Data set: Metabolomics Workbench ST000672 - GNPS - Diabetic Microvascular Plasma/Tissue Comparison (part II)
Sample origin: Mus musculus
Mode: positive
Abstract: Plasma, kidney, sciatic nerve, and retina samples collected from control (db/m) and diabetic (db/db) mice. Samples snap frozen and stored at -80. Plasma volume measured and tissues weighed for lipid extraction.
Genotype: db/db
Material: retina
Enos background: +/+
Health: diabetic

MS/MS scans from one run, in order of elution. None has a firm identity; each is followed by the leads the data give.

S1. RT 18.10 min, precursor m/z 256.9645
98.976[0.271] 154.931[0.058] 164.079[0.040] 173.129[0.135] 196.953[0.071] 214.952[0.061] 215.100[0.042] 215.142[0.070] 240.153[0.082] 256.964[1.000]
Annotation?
Likely inorganic or metal-containing ion. A better scan would help confirm this.

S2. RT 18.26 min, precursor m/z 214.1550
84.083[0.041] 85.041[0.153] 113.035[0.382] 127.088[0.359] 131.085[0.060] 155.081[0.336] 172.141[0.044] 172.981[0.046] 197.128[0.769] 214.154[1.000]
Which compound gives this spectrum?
Ion formula probably C10H20N3O2+.
Assigned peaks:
- 113.035 C4H5N2O2+
- 127.088 C6H11N2O+ (C4H9NO lost)
- 155.081 C7H11N2O2+ (C3H9N lost)
- 197.128 C10H17N2O2+ (NH3 lost)
- 214.154 C10H20N3O2+ precursor

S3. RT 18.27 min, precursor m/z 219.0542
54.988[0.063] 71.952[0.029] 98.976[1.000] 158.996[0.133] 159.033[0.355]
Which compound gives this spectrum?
Likely metal adduct ion.
